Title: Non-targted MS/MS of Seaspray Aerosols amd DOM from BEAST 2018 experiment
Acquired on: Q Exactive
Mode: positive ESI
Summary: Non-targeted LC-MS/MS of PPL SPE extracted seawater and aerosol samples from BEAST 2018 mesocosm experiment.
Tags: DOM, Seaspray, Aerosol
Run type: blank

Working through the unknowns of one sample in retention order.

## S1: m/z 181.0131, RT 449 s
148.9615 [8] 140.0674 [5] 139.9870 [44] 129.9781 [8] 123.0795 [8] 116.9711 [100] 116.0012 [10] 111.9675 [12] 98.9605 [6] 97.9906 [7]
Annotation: Reads as inorganic or metal-containing ion. (p = 0.80)

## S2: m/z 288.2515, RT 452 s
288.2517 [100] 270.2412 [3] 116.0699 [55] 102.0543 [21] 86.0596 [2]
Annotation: [M+H]+ of C16H33NO3; a weak lead is 2-(dodecylamino)-3-hydroxybutanoic acid, CCCCCCCCCCCCNC(C(=O)O)C(C)O or something close to it. (p = 0.59).
Peaks:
- m/z 86.0596 C4H8NO+
- m/z 102.0543 C4H8NO2+
- m/z 116.0699 C5H10NO2+
- m/z 270.2412 C16H32NO2+ loss of H2O
- m/z 288.2517 C16H34NO3+ precursor
Candidates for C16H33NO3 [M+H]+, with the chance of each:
- 2-(dodecylamino)-3-hydroxybutanoic acid, CCCCCCCCCCCCNC(C(=O)O)C(C)O (59%)
- other (41%)

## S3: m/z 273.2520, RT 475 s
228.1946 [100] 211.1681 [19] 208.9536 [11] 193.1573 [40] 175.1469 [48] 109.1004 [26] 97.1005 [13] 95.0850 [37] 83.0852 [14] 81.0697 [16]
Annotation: Losses from the precursor: C2H7N to 228.1946. Ranked ion formulas (unconfirmed): C15H33N2O2+ (score 0.11, explains 61%).

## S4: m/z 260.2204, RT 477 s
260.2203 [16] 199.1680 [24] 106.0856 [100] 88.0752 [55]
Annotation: [M+H]+ of C14H29NO3, probably N,N-bis(2-hydroxyethyl)decanamide, CCCCCCCCCC(=O)N(CCO)CCO. Class: Fatty Acyls. (p = 0.77).
Peaks:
- m/z 88.0752 C4H10NO+
- m/z 106.0856 C4H12NO2+ (*N(CCO)CCO)
- m/z 199.1680 C12H23O2+ loss of C2H7NO
- m/z 260.2203 C14H30NO3+ precursor
Candidates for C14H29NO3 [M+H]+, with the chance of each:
- N,N-bis(2-hydroxyethyl)decanamide, CCCCCCCCCC(=O)N(CCO)CCO (77%)
- other (23%)

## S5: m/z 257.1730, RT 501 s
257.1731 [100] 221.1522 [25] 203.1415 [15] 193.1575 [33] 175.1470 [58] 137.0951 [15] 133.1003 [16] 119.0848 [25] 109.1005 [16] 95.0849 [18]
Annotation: A weak lead: FA 14:2;O2, C14H24O4, [M+H]+. (p = 0.66).
Peaks:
- m/z 95.0849 C7H11+
- m/z 109.1005 C8H13+
- m/z 119.0848 C9H11+
- m/z 133.1003 C10H13+
- m/z 137.0951 C9H13O+
- m/z 175.1470 C13H19+ loss of CH6O4
- m/z 193.1575 C13H21O+ loss of CH2O2 + H2O
- m/z 203.1415 C14H19O+ loss of 3 H2O
- m/z 221.1522 C14H21O2+ loss of 2 H2O
- m/z 257.1731 C14H25O4+ precursor

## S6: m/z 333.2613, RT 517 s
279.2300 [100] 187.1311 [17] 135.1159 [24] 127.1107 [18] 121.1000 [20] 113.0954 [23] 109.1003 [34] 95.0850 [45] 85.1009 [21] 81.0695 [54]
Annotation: Ion C18H37O5+, likely [M+H]+ of C18H36O5; structure open. (p = 1.00).
Peaks:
- m/z 81.0695 C6H9+
- m/z 85.1009 C6H13+
- m/z 95.0850 C7H11+
- m/z 109.1003 C8H13+
- m/z 113.0954 C7H13O+
- m/z 121.1000 C9H13+
- m/z 127.1107 C8H15O+
- m/z 135.1159 C10H15+
- m/z 187.1311 C10H19O3+
- m/z 279.2300 C18H31O2+ loss of 3 H2O
Candidates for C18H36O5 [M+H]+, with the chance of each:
- 9,11,12-trihydroxyoctadecanoic acid, CCCCCCC(O)C(O)CC(O)CCCCCCCC(=O)O (9%)
- 10,11,12-trihydroxyoctadecanoic acid, CCCCCCC(O)C(O)C(O)CCCCCCCCC(=O)O (6%)
- 9,10,12-trihydroxyoctadecanoic acid, CCCCCCC(O)CC(O)C(O)CCCCCCCC(=O)O (5%)
- other (80%)

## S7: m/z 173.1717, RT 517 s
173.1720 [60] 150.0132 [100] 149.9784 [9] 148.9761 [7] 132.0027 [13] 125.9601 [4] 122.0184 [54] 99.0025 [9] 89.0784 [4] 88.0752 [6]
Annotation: Tentative composition C10H22NO+. The selected precursor is its M+1 isotope peak.

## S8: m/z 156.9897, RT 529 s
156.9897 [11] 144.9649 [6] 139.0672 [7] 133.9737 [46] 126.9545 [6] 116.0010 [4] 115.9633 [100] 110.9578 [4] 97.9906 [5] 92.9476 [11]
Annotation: Reads as inorganic or metal-containing ion. (p = 0.80)

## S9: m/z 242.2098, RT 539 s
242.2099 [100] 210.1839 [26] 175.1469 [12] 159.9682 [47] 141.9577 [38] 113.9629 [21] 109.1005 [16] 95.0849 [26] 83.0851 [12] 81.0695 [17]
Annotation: Tentative composition C14H28NO2+. (p = 0.69).
Peaks:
- m/z 81.0695 C6H9+
- m/z 83.0851 C6H11+
- m/z 95.0849 C7H11+
- m/z 109.1005 C8H13+
- m/z 175.1469 C13H19+ loss of CH9NO2
- m/z 210.1839 C13H24NO+ loss of CH4O
- m/z 242.2099 C14H28NO2+ precursor

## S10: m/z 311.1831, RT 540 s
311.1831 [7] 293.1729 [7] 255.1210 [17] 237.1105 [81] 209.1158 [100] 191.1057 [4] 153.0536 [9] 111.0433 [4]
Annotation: Ion C17H27O5+, likely [M+H]+ of C17H26O5; structure open. (p = 0.83).
Peaks:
- m/z 111.0433 C6H7O2+
- m/z 153.0536 C8H9O3+
- m/z 191.1057 C12H15O2+
- m/z 209.1158 C12H17O3+
- m/z 237.1105 C13H17O4+ loss of C4H10O
- m/z 255.1210 C13H19O5+ loss of C4H8
- m/z 293.1729 C17H25O4+ loss of H2O
- m/z 311.1831 C17H27O5+ precursor

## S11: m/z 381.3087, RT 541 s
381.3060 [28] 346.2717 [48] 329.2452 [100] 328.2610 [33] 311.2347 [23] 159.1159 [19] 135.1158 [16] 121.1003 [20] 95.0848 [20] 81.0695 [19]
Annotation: Tentative composition C22H41N2O3+. This spectrum alone may not be enough to confirm it. (p = 0.61).
Peaks:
- m/z 81.0695 C6H9+
- m/z 95.0848 C7H11+
- m/z 121.1003 C9H13+
- m/z 135.1158 C10H15+
- m/z 159.1159 C12H15+
- m/z 328.2610 C22H34NO+ loss of 2 H2O + NH3
- m/z 346.2717 C22H36NO2+ loss of H2O + NH3
- m/z 381.3060 C22H41N2O3+ precursor

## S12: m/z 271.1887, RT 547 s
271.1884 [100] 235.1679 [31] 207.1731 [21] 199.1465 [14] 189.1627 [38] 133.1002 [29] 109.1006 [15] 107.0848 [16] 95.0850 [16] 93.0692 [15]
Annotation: Ion C15H27O4+, likely [M+H]+ of C15H26O4; structure open. Class: Fatty Acyls. (p = 0.86).
Peaks:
- m/z 93.0692 C7H9+
- m/z 95.0850 C7H11+
- m/z 107.0848 C8H11+
- m/z 109.1006 C8H13+
- m/z 133.1002 C10H13+
- m/z 189.1627 C14H21+ loss of CH6O4
- m/z 199.1465 C15H19+ loss of H8O4
- m/z 207.1731 C14H23O+ loss of CH2O2 + H2O
- m/z 235.1679 C15H23O2+ loss of 2 H2O
- m/z 271.1884 C15H27O4+ precursor

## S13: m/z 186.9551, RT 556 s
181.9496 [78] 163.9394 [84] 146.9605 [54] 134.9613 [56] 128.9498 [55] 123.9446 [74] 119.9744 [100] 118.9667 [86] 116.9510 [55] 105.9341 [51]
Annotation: Reads as inorganic or metal-containing ion. (p = 0.80)

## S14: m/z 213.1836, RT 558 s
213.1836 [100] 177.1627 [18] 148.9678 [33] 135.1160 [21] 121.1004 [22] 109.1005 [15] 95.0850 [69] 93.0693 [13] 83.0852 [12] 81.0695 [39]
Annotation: Ion C13H25O2+, likely [M+H]+ of C13H24O2; structure open. (p = 0.87).
Peaks:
- m/z 81.0695 C6H9+
- m/z 83.0852 C6H11+
- m/z 93.0693 C7H9+
- m/z 95.0850 C7H11+
- m/z 109.1005 C8H13+
- m/z 135.1160 C10H15+ loss of C3H10O2
- m/z 177.1627 C13H21+ loss of 2 H2O
- m/z 213.1836 C13H25O2+ precursor

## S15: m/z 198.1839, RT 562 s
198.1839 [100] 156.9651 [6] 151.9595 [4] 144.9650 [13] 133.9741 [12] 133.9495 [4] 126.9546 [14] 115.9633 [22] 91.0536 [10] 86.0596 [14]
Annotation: Tentative composition C12H24NO+. This spectrum alone may not be enough to confirm it.

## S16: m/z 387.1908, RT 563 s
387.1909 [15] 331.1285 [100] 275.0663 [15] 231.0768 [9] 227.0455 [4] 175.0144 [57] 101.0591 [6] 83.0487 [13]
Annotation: Losses from the precursor: C4H8 to 331.1285. Ranked ion formulas (unconfirmed): C19H32O6P+ (score 0.58, explains 100%); C24H28NaO3+ (score 0.08, explains 100%). If C19H32O6P+: main product ions: 331.1285 C15H24O6P+, 275.0663 C11H16O6P+, 231.0768 C10H16O4P+, 227.0455 C10H12O4P+, 175.0144 C6H8O4P+, 101.0591 C5H9O2+, 83.0487 C5H7O+.

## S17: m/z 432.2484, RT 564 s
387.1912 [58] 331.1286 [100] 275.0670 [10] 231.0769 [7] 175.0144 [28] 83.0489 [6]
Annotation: Losses from the precursor: C2H7N to 387.1912. Ranked ion formulas (unconfirmed): C21H39NO6P+ (score 0.58, explains 90%). Top candidate: [M+H]+ of C21H38NO6P. If C21H39NO6P+: main product ions: 387.1912 C19H32O6P+, 331.1286 C15H24O6P+, 275.0670 C11H16O6P+, 231.0769 C10H16O4P+, 175.0144 C6H8O4P+, 83.0489 C5H7O+.

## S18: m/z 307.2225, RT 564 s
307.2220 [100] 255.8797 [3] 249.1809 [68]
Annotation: Ion C17H32NaO3+, likely [M+Na]+ of C17H32O3; structure open. (p = 0.70).
Peaks:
- m/z 249.1809 C14H26NaO2+ loss of C3H6O
- m/z 307.2220 C17H32NaO3+ precursor
Candidates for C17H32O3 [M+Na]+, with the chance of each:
- 2-tetradecyloxirane-2-carboxylic acid, CCCCCCCCCCCCCCC1(C(=O)O)CO1 (15%)
- 4-oxoheptadecanoic acid, CCCCCCCCCCCCCC(=O)CCC(=O)O (3%)
- other (82%)

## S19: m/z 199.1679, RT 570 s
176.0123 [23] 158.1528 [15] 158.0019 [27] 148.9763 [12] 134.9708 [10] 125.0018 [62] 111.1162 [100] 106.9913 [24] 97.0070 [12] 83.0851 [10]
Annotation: The ion is C12H23O2+. Some main peaks are unassigned, so the spectrum may be mixed.

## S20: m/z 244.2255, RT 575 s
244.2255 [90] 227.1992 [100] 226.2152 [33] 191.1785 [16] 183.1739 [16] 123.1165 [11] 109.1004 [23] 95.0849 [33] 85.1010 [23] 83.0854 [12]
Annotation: [M+H]+ of C14H29NO2; a weak lead is N-lauroylethanolamine, CCCCCCCCCCCC(=O)NCCO or something close to it. Class: Organonitrogen compounds. (p = 0.51).
Peaks:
- m/z 83.0854 C6H11+
- m/z 85.1010 C6H13+
- m/z 95.0849 C7H11+
- m/z 109.1004 C8H13+
- m/z 123.1165 C9H15+
- m/z 183.1739 C12H23O+ loss of C2H7NO
- m/z 191.1785 C14H23+ loss of 2 H2O + NH3
- m/z 226.2152 C14H28NO+ loss of H2O
- m/z 227.1992 C14H27O2+ loss of NH3
- m/z 244.2255 C14H30NO2+ precursor
Candidates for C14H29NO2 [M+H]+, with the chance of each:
- N-lauroylethanolamine, CCCCCCCCCCCC(=O)NCCO (51%)
- N-(3-hydroxypropyl)undecanamide, CCCCCCCCCCC(=O)NCCCO (11%)
- 2-aminoethyl dodecanoate, CCCCCCCCCCCC(=O)OCCN (5%)
- other (33%)

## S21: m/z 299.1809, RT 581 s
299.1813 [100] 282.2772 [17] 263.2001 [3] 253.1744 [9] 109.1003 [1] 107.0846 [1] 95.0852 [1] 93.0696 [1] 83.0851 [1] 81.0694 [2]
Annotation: The ion is C14H28NaO5+. Another ion of the same compound would help confirm this.

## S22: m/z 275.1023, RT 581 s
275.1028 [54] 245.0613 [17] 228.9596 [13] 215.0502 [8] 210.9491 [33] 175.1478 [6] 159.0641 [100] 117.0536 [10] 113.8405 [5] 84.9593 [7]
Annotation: The ion is C17H16NaO2+. Another ion of the same compound would help confirm this. Some main peaks are unassigned, so the spectrum may be mixed.

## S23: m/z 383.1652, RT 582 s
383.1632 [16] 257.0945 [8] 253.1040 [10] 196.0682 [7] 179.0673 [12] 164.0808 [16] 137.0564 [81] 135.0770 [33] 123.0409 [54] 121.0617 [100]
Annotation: Ranked ion formulas (unconfirmed): C17H28NaO8+ (score 0.71, explains 76%). Top candidate: [M+Na]+ of C17H28O8. If C17H28NaO8+: fragment formulas: 179.0673 C8H12NaO3+, 137.0564 C6H10NaO2+, 135.0770 C7H12NaO+, 123.0409 C5H8NaO2+, 121.0617 C6H10NaO+.

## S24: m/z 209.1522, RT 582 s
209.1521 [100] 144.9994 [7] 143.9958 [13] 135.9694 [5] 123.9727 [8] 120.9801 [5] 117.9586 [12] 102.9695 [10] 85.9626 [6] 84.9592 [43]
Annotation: Tentative composition C13H21O2+. This spectrum alone may not be enough to confirm it.

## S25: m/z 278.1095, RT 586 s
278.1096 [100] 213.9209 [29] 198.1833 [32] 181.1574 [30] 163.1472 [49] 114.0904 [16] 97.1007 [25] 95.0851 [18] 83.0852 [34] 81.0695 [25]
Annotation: Tentative composition C12H25BrNO+. (p = 0.70).
Peaks:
- m/z 81.0695 C6H9+
- m/z 83.0852 C6H11+
- m/z 95.0851 C7H11+
- m/z 97.1007 C7H13+
- m/z 114.0904 C6H12NO+
- m/z 198.1833 C12H24NO+ loss of HBr
- m/z 278.1096 C12H25BrNO+ precursor
Candidates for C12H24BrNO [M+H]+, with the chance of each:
- 12-bromododecanamide, NC(=O)CCCCCCCCCCCBr (37%)
- other (63%)

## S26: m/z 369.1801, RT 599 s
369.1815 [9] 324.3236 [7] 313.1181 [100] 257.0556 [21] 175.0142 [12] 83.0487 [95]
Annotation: Tentative composition C19H30O5P+. (p = 0.67).
Peaks:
- m/z 83.0487 C5H7O+
- m/z 175.0142 C6H8O4P+
- m/z 257.0556 C11H14O5P+
- m/z 313.1181 C15H22O5P+ loss of C4H8
- m/z 369.1815 C19H30O5P+ precursor
Candidates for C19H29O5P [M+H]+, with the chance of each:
- CC(C)(C)c1ccc(OP2(=O)OCC3(COC3)CO2)c(C(C)(C)C)c1 (in silico) (14%)
- other (86%)

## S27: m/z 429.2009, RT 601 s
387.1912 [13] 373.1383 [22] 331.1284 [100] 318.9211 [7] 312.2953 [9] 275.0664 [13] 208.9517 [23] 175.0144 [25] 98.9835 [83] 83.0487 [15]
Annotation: Losses from the precursor: C2H2O to 387.1912, C4H8 to 373.1383. Ranked ion formulas (unconfirmed): C21H34O7P+ (score 0.73, explains 76%); C26H30NaO4+ (score 0.08, explains 74%). Top candidate: [M+H]+ of C21H33O7P. If C21H34O7P+: fragments: 387.1912 C19H32O6P+, 373.1383 C17H26O7P+, 331.1284 C15H24O6P+, 275.0664 C11H16O6P+, 175.0144 C6H8O4P+, 98.9835 H4O4P+, 83.0487 C5H7O+.

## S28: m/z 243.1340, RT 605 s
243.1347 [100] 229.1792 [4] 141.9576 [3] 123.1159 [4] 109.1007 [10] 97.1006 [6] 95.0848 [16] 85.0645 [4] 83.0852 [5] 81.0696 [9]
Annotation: Ranked ion formulas (unconfirmed): C14H20NaO2+ (score 0.15, explains 67%).

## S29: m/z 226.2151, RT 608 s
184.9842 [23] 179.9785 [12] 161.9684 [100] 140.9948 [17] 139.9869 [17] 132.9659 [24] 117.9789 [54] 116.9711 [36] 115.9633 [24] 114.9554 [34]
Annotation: Tentative composition C14H28NO+. This spectrum alone may not be enough to confirm it. Some main peaks are unassigned, so the spectrum may be mixed.

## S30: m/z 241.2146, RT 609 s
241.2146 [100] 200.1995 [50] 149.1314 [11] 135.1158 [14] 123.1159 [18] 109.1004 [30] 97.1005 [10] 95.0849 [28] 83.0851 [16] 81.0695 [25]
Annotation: Ion C15H29O2+, likely [M+H]+ of C15H28O2; structure open. (p = 0.88).
Peaks:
- m/z 81.0695 C6H9+
- m/z 83.0851 C6H11+
- m/z 95.0849 C7H11+
- m/z 97.1005 C7H13+
- m/z 109.1004 C8H13+
- m/z 123.1159 C9H15+
- m/z 241.2146 C15H29O2+ precursor
